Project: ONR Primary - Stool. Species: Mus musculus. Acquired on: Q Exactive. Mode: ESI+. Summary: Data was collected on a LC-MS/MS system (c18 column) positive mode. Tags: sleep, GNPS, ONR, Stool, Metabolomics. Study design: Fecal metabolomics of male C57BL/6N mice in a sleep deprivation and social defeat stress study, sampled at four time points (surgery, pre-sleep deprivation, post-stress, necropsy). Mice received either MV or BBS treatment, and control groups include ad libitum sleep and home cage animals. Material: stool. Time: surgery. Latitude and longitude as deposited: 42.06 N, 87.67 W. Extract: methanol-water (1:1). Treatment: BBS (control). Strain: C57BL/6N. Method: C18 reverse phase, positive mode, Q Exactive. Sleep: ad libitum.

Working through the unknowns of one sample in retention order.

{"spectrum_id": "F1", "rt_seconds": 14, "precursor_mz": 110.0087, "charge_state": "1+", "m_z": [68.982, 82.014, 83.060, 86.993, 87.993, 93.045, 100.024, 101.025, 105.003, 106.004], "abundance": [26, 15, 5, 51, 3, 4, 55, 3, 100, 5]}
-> Probably not a sample metabolite as such: magnesium adduct ion, MgC3H4NO2+.

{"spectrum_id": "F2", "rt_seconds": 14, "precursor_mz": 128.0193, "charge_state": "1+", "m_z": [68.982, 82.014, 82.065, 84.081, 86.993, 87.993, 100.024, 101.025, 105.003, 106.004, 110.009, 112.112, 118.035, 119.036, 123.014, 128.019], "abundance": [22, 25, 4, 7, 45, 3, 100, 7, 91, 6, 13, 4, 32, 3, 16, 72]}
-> Probably not a sample metabolite as such: magnesium adduct ion, MgC3H6NO3+.

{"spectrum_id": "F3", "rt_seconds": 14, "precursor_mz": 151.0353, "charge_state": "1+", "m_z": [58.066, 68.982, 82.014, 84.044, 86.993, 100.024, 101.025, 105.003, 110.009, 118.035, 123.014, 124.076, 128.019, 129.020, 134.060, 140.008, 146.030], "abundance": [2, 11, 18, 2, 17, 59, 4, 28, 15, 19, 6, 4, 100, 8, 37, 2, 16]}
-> Probably not a sample metabolite as such: magnesium adduct ion, MgC5H7N2O2+.

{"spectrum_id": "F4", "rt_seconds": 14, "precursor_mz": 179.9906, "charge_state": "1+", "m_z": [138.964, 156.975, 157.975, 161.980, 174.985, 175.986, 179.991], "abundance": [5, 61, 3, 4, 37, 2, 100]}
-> Likely inorganic or metal-containing ion.

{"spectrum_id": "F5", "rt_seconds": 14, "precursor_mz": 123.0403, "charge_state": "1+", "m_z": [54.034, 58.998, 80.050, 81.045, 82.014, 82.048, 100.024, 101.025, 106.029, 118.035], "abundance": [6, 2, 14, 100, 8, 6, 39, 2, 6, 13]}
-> Probably not a sample metabolite as such: magnesium adduct ion, MgC4H7N2O+.

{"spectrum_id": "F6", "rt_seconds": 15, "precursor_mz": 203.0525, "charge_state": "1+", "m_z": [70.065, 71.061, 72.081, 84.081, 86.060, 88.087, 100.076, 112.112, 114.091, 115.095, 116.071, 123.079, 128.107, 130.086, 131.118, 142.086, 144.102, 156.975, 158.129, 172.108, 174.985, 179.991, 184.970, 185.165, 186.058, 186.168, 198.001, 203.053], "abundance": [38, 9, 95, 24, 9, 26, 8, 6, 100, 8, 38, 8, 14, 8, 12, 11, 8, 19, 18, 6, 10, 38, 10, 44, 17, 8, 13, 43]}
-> Small ions: 71.061 C3H7N2+. No formula scored well. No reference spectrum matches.

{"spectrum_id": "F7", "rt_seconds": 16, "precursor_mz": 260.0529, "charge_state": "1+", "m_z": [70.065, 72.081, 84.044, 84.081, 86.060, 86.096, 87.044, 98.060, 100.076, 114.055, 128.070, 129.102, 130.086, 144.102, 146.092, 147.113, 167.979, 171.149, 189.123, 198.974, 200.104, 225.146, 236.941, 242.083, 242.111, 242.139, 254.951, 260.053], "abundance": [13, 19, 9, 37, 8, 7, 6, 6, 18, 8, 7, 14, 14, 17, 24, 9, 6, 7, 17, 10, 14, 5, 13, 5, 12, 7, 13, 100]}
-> Tentative composition C6H15NO8P+. The call may need more than this one scan.

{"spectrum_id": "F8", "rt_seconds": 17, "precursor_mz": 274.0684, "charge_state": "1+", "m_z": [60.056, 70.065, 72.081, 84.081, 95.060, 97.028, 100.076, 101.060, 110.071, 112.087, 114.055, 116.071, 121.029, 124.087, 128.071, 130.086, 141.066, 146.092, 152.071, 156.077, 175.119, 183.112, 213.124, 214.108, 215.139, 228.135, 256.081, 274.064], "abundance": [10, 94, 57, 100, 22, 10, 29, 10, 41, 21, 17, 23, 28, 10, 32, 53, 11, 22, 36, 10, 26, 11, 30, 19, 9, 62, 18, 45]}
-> Small ions: 156.077 C6H10N3O2+, 152.071 C8H10NO2+, 146.092 C5H12N3O2+, 141.066 C6H9N2O2+, 130.086 C6H12NO2+, 128.071 C6H10NO2+, 124.087 C6H10N3+, 116.071 C5H10NO2+, 114.055 C5H8NO2+, 112.087 C5H10N3+, 110.071 C5H8N3+, 101.060 C5H9O2+, 100.076 C5H10NO+, 97.028 C5H5O2+, 95.060 C5H7N2+, 84.081 C5H10N+, 72.081 C4H10N+, 70.065 C4H8N+. No formula scored well. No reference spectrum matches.

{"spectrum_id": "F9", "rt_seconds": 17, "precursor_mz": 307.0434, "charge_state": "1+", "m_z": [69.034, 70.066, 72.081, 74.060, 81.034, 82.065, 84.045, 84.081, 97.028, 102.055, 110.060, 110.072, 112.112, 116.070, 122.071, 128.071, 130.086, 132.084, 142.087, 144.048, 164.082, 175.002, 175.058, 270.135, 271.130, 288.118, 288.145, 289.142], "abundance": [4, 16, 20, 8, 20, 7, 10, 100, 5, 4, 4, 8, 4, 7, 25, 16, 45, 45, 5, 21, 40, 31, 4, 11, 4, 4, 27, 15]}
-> Neutral losses: C5H8O4 to 175.002. Small ions: 130.086 C6H12NO2+, 128.071 C6H10NO2+, 122.071 C6H8N3+, 116.070 C5H10NO2+, 84.081 C5H10N+, 84.045 C4H6NO+, 82.065 C5H8N+, 81.034 C5H5O+, 74.060 C3H8NO+, 72.081 C4H10N+, 70.066 C4H8N+. No formula scored well. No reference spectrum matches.

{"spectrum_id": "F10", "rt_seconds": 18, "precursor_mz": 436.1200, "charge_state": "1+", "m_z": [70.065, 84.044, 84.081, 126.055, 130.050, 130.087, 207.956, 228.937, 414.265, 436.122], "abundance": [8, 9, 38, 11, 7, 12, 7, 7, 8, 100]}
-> Small ions: 130.087 C6H12NO2+, 130.050 C5H8NO3+, 126.055 C6H8NO2+, 84.081 C5H10N+, 84.044 C4H6NO+, 70.065 C4H8N+. No formula scored well. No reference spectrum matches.

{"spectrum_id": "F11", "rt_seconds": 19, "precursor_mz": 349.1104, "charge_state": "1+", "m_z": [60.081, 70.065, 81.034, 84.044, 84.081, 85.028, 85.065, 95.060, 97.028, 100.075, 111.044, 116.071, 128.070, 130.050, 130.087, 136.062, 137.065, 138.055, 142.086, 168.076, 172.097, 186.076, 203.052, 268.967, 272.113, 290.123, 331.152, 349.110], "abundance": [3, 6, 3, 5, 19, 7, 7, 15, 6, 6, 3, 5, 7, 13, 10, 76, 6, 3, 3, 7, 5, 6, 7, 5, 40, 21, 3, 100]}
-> Small ions: 172.097 C8H14NO3+, 168.076 C7H10N3O2+, 136.062 C5H6N5+, 130.087 C6H12NO2+, 130.050 C5H8NO3+, 128.070 C6H10NO2+, 116.071 C5H10NO2+, 97.028 C5H5O2+, 95.060 C5H7N2+, 85.065 C5H9O+, 85.028 C4H5O2+, 84.081 C5H10N+, 84.044 C4H6NO+, 70.065 C4H8N+. No formula scored well. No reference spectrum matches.

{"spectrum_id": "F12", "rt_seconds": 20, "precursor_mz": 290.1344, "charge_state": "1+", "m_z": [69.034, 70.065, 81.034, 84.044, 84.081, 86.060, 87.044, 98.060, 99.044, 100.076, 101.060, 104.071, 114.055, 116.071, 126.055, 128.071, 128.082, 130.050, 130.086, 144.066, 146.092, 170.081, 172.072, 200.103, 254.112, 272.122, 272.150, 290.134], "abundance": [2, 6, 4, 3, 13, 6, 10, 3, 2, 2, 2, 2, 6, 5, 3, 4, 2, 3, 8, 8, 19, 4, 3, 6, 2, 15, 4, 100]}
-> The ion is C11H20N3O6+. A better scan would help confirm this.
Assigned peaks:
  m/z 69.034 C4H5O+
  m/z 70.065 C4H8N+
  m/z 81.034 C5H5O+
  m/z 84.044 C4H6NO+
  m/z 84.081 C5H10N+
  m/z 86.060 C4H8NO+
  m/z 87.044 C4H7O2+
  m/z 98.060 C5H8NO+
  m/z 99.044 C5H7O2+
  m/z 100.076 C5H10NO+
  m/z 101.060 C5H9O2+
  m/z 104.071 C4H10NO2+
  m/z 114.055 C5H8NO2+
  m/z 116.071 C5H10NO2+
  m/z 126.055 C6H8NO2+
  m/z 128.071 C6H10NO2+
  m/z 128.082 C5H10N3O+
  m/z 130.050 C5H8NO3+
  m/z 130.086 C6H12NO2+
  m/z 144.066 C6H10NO3+
  m/z 146.092 C5H12N3O2+
  m/z 170.081 C8H12NO3+
  m/z 172.072 C6H10N3O3+
  m/z 200.103 C8H14N3O3+ (C3H6O3 lost)
  m/z 290.134 C11H20N3O6+ (precursor)

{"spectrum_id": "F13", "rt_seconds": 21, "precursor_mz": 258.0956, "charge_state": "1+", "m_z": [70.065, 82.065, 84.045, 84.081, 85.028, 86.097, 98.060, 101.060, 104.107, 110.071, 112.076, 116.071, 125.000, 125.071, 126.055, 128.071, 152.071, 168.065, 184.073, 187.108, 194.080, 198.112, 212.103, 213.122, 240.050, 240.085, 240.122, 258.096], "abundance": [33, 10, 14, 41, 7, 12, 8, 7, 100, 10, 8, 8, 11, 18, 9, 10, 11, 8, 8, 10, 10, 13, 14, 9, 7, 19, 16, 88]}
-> Tentative composition C9H17NNaO6+. Another ion of the same compound would help confirm this.
Assigned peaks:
  m/z 70.065 C4H8N+
  m/z 82.065 C5H8N+
  m/z 84.045 C4H6NO+
  m/z 84.081 C5H10N+
  m/z 85.028 C4H5O2+
  m/z 86.097 C5H12N+
  m/z 98.060 C5H8NO+
  m/z 101.060 C5H9O2+
  m/z 104.107 C5H14NO+
  m/z 112.076 C6H10NO+
  m/z 116.071 C5H10NO2+
  m/z 126.055 C6H8NO2+
  m/z 128.071 C6H10NO2+
  m/z 152.071 C8H10NO2+
  m/z 168.065 C8H10NO3+ (CH7NaO3 lost)
  m/z 258.096 C9H17NNaO6+ (precursor)

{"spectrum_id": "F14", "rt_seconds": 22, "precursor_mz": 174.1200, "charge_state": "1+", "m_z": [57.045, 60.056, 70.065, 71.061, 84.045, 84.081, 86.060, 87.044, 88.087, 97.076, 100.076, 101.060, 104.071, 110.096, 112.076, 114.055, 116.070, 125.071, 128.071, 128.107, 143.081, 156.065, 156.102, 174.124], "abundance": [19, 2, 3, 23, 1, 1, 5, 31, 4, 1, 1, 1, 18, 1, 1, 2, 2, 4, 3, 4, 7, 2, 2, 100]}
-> No formula scored well. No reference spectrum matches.

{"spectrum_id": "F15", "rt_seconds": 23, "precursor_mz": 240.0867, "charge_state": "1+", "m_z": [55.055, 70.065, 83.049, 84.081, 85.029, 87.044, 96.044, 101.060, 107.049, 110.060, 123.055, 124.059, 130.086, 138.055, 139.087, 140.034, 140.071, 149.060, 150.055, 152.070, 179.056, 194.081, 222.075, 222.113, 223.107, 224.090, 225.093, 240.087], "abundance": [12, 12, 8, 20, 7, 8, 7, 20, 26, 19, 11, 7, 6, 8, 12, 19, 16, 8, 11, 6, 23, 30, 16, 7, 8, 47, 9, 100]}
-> Ion C11H14NO5+, likely [M+H]+ of C11H13NO5; structure open.
Assigned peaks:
  m/z 55.055 C4H7+
  m/z 70.065 C4H8N+
  m/z 83.049 C5H7O+
  m/z 84.081 C5H10N+
  m/z 85.029 C4H5O2+
  m/z 87.044 C4H7O2+
  m/z 96.044 C5H6NO+
  m/z 101.060 C5H9O2+
  m/z 107.049 C7H7O+
  m/z 110.060 C6H8NO+
  m/z 138.055 C7H8NO2+
  m/z 140.034 C6H6NO3+
  m/z 140.071 C7H10NO2+
  m/z 149.060 C9H9O2+ (C2H5NO3 lost)
  m/z 150.055 C8H8NO2+ (C3H6O3 lost)
  m/z 152.070 C8H10NO2+ (C3H4O3 lost)
  m/z 194.081 C10H12NO3+ (CH2O2 lost)
  m/z 240.087 C11H14NO5+ (precursor)

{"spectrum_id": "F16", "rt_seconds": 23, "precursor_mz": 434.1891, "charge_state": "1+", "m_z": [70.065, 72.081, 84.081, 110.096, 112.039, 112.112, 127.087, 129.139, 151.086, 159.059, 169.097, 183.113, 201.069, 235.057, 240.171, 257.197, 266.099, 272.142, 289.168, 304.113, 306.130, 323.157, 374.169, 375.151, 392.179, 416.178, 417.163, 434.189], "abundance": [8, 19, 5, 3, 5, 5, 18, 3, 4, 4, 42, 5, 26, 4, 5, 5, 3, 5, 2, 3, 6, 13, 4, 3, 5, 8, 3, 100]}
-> Ion C17H32N5O4S2+, likely [M+H]+ of C17H31N5O4S2; structure open. Class: Carboxylic acids and derivatives.
Assigned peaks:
  m/z 70.065 C4H8N+
  m/z 72.081 C4H10N+
  m/z 84.081 C5H10N+
  m/z 110.096 C7H12N+
  m/z 112.039 C5H6NO2+
  m/z 112.112 C7H14N+
  m/z 127.087 C6H11N2O+
  m/z 129.139 C7H17N2+
  m/z 151.086 C8H11N2O+
  m/z 159.059 C6H11N2OS+
  m/z 169.097 C8H13N2O2+
  m/z 183.113 C9H15N2O2+
  m/z 240.171 C12H22N3O2+
  m/z 257.197 C12H25N4O2+
  m/z 266.099 C9H20N3O2S2+
  m/z 272.142 C12H22N3O2S+
  m/z 289.168 C12H25N4O2S+
  m/z 306.130 C12H24N3O2S2+
  m/z 323.157 C12H27N4O2S2+
  m/z 374.169 C15H28N5O2S2+ (C2H4O2 lost)
  m/z 375.151 C15H27N4O3S2+ (C2H5NO lost)
  m/z 392.179 C15H30N5O3S2+ (C2H2O lost)
  m/z 416.178 C17H30N5O3S2+ (H2O lost)
  m/z 417.163 C17H29N4O4S2+ (NH3 lost)
  m/z 434.189 C17H32N5O4S2+ (precursor)

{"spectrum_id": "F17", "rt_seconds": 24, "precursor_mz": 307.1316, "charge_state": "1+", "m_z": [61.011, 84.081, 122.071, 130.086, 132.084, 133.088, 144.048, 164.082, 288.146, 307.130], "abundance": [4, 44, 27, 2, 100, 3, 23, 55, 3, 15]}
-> Tentative composition C12H23N2O5S+.
Assigned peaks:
  m/z 84.081 C5H10N+
  m/z 132.084 C6H14NS+
  m/z 144.048 C6H10NOS+
  m/z 307.130 C12H23N2O5S+ (precursor)

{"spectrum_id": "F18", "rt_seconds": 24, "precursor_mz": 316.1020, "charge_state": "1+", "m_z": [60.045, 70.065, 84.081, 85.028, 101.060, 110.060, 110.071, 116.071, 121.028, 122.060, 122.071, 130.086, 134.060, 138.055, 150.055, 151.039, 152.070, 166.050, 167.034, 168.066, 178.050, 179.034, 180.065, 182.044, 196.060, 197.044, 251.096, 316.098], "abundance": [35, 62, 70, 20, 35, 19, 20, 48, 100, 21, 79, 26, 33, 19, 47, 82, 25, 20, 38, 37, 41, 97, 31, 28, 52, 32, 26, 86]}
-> Tentative formulas, best first: C13H18NO8+ (score 0.87, explains 90%). Assuming C13H18NO8+: main product ions: 197.044 C9H9O5+, 196.060 C9H10NO4+, 182.044 C8H8NO4+, 180.065 C9H10NO3+, 179.034 C9H7O4+, 178.050 C9H8NO3+, 168.066 C8H10NO3+, 167.034 C8H7O4+, 166.050 C8H8NO3+, 152.070 C8H10NO2+, 151.039 C8H7O3+, 150.055 C8H8NO2+, 138.055 C7H8NO2+, 134.060 C8H8NO+, 130.086 C6H12NO2+, 122.060 C7H8NO+, 121.028 C7H5O2+, 116.071 C5H10NO2+, 110.060 C6H8NO+, 101.060 C5H9O2+, 85.028 C4H5O2+, 84.081 C5H10N+, 70.065 C4H8N+, 60.045 C2H6NO+. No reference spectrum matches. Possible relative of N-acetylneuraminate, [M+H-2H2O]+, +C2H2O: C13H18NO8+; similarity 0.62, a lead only.

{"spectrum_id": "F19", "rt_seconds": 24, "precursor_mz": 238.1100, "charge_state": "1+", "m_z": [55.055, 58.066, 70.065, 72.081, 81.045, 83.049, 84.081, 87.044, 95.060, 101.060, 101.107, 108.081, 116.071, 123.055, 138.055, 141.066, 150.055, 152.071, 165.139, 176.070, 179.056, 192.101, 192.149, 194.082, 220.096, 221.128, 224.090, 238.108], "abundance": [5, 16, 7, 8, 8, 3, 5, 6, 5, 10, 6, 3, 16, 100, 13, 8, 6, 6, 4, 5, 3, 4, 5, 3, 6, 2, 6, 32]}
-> Tentative composition C9H20NO4S+. A better scan would help confirm this. Much of the strong signal is not assigned to this ion.
